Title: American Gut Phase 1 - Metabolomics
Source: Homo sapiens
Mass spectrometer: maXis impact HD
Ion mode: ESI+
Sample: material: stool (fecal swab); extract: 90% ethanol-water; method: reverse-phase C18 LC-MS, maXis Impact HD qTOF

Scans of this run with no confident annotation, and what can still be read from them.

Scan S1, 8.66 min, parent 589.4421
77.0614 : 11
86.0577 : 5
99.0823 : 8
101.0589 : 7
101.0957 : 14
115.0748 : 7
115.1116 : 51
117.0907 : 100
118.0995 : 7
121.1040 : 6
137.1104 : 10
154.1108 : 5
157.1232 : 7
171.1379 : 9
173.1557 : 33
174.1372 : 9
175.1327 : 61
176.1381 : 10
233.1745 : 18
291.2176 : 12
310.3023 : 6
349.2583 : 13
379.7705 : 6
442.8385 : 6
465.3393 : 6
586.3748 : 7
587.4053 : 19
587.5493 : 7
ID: Tentative composition C36H61O6+. A better scan would help confirm this. Confidence 0.70.
Peak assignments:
- 349.2583 C18H37O6+
- 291.2176 C15H31O5+
- 233.1745 C12H25O4+
- 175.1327 C9H19O3+
- 171.1379 C10H19O2+
- 117.0907 C6H13O2+
- 115.1116 C7H15O+
- 115.0748 C6H11O2+
- 101.0957 C6H13O+
- 101.0589 C5H9O2+

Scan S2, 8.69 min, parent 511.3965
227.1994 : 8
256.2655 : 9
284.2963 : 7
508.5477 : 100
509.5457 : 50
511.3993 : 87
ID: Tentative composition C28H56NaO6+. A better scan would help confirm this. Much of the strong signal is not assigned to this ion.

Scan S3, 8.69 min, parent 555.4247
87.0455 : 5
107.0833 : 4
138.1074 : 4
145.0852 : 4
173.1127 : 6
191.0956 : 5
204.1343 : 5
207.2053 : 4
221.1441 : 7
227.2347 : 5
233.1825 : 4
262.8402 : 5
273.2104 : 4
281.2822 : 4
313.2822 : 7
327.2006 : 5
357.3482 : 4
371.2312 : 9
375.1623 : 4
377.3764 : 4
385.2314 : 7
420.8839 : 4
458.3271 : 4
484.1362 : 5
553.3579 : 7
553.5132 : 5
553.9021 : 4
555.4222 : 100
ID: Composition C30H60NaO7+; not identified further. A better scan would help confirm this.

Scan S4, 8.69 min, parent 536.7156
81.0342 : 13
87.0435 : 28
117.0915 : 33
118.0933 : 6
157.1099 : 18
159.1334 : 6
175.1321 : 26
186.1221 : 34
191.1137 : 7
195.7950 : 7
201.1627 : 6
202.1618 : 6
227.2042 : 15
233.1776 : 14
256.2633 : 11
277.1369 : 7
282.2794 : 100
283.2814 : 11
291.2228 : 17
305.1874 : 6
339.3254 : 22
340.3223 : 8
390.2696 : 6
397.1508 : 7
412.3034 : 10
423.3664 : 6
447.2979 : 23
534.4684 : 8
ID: Small ions: 117.0915 C6H13O2+, 87.0435 C4H7O2+, 81.0342 C5H5O+.

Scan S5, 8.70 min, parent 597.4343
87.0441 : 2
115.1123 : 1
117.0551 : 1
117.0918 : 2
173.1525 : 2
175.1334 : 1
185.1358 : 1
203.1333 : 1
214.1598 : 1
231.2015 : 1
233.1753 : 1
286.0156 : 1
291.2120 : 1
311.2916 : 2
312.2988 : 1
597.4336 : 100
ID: Tentative composition C32H62NaO8+. Another ion of the same compound would help confirm this. Confidence 0.77.
Peak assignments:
- 597.4336 C32H62NaO8+ (precursor)
- 233.1753 C12H25O4+
- 175.1334 C9H19O3+
- 173.1525 C10H21O2+
- 117.0918 C6H13O2+
- 117.0551 C5H9O3+
- 115.1123 C7H15O+
- 87.0441 C4H7O2+

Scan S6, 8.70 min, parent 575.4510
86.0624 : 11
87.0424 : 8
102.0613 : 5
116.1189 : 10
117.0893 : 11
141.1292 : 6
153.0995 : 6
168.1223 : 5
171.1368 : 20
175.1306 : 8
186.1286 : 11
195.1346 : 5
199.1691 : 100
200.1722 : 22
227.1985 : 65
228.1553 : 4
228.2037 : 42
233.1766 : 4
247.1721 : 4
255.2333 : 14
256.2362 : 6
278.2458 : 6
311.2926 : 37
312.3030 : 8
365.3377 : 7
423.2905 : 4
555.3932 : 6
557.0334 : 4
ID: Tentative composition C32H63O8+. A better scan would help confirm this.

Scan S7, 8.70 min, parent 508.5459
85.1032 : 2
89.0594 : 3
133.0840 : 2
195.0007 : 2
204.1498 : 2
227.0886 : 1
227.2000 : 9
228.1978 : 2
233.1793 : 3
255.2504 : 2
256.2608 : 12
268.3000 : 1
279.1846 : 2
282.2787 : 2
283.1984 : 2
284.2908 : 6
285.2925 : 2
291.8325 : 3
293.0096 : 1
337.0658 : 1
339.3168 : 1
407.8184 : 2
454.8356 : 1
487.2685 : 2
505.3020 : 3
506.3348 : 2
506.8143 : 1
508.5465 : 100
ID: Tentative composition C34H70NO+. A better scan would help confirm this.

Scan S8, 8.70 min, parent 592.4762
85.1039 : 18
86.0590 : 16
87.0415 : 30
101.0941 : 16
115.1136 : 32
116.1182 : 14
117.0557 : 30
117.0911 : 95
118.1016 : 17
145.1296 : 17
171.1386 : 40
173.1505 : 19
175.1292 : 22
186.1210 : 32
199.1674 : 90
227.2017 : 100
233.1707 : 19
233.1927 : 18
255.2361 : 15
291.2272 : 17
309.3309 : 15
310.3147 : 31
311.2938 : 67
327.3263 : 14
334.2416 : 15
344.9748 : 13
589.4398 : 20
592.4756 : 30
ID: Tentative composition C32H66NO8+. A better scan would help confirm this.

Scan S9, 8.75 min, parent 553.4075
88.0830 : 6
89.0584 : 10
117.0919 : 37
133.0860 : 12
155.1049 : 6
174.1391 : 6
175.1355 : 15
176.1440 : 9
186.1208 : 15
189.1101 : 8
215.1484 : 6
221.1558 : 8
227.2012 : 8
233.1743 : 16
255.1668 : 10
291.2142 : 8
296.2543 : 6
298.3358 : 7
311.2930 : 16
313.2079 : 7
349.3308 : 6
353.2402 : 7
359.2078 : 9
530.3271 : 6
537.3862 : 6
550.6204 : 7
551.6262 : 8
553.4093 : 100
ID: Tentative composition C30H58NaO7+. A better scan would help confirm this.

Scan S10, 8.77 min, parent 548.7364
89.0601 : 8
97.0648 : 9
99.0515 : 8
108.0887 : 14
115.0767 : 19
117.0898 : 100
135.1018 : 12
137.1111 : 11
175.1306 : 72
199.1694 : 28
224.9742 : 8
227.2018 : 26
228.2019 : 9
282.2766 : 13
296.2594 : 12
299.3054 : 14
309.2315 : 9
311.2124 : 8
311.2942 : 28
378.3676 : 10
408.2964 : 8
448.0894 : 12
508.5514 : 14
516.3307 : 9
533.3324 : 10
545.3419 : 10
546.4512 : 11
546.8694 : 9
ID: Small ions: 135.1018 C6H15O3+, 89.0601 C4H9O2+.

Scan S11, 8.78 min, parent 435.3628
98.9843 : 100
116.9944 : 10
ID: [M+H]+ of C24H51O4P; best candidate, uncertain: Tris(2-ethylhexyl)phosphate, CCCCC(CC)COP(=O)(OCC(CC)CCCC)OCC(CC)CCCC. Confidence 0.68.
Ranked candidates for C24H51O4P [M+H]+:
- Tris(2-ethylhexyl)phosphate, CCCCC(CC)COP(=O)(OCC(CC)CCCC)OCC(CC)CCCC, p=0.68
- dodecyl dihexyl phosphate, CCCCCCCCCCCCOP(=O)(OCCCCCC)OCCCCCC, p=0.05
- not listed, p=0.27
Peak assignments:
- 98.9843 H4O4P+

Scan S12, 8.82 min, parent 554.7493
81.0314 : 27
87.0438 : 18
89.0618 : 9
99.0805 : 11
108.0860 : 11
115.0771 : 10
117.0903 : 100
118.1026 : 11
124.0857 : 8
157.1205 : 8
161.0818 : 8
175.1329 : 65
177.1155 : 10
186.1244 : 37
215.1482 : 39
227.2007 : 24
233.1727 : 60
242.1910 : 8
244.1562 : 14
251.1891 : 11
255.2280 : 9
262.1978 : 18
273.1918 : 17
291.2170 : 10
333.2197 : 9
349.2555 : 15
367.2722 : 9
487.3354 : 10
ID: Small ions: 99.0805 C6H11O+, 87.0438 C4H7O2+.

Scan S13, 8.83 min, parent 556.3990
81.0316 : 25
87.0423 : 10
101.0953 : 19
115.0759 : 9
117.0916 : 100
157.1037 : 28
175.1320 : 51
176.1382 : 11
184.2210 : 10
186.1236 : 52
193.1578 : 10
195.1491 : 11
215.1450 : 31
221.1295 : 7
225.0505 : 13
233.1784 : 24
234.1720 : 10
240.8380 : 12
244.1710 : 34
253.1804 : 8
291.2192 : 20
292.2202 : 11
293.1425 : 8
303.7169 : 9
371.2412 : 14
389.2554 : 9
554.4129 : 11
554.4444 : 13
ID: Small ions: 117.0916 C6H13O2+, 115.0759 C6H11O2+.

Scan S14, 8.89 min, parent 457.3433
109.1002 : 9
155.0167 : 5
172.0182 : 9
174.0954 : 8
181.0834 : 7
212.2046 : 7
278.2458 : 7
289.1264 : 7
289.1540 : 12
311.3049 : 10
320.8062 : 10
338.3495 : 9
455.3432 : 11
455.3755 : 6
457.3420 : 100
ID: Tentative composition C28H45N2O3+. A better scan would help confirm this.

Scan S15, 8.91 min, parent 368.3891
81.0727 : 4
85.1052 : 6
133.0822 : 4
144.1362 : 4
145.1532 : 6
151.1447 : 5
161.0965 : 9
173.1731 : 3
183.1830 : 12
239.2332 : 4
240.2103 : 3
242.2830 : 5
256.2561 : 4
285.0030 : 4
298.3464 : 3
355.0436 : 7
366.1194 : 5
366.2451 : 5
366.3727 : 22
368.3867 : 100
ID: Tentative composition C24H50NO+.

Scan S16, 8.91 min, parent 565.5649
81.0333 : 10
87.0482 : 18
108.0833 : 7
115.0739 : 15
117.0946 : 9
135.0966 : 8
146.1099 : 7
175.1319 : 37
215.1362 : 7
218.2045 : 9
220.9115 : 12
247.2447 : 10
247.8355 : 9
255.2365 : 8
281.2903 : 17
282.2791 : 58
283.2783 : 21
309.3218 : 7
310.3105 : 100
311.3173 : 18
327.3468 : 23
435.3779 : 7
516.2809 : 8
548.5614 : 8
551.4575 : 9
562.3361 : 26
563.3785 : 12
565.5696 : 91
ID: Likely formula C36H72N2O2 ([M+H]+, ion C36H73N2O2+). A better scan would help confirm this. Confidence 0.72.
Ranked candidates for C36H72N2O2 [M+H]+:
- N-[2-(hexadecanoylamino)ethyl]octadecanamide, CCCCCCCCCCCCCCCCCC(=O)NCCNC(=O)CCCCCCCCCCCCCCC, p=0.23
- not listed, p=0.77
Peak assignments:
- 565.5696 C36H73N2O2+ (precursor)
- 310.3105 C20H40NO+
- 282.2791 C18H36NO+
- 81.0333 C5H5O+

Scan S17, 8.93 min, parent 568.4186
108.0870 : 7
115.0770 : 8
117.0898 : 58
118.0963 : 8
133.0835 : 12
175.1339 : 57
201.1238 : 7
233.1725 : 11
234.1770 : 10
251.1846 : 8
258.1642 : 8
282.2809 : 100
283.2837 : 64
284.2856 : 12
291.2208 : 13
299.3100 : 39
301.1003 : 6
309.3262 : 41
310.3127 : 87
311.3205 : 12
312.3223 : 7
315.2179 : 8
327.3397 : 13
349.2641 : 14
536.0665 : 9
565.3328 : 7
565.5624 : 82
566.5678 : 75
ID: Small ions: 118.0963 C4H12N3O+.

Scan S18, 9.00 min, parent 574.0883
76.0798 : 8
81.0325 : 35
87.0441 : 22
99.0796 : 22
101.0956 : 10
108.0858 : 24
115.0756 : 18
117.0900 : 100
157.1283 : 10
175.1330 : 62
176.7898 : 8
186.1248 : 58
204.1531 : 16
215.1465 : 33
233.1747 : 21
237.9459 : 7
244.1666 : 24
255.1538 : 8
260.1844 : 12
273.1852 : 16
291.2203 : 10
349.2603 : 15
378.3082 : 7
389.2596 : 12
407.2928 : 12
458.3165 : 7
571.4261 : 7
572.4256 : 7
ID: Small ions: 115.0756 C6H11O2+, 87.0441 C4H7O2+.

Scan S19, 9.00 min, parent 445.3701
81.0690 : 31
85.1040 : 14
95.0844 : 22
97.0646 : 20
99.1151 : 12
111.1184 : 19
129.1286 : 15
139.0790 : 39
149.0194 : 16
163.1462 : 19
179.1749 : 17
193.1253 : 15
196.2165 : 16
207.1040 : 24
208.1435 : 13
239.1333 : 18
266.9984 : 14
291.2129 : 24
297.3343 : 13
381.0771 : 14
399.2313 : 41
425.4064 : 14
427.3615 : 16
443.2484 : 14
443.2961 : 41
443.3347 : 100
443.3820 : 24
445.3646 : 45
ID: Tentative composition C29H49O3+. A better scan would help confirm this.
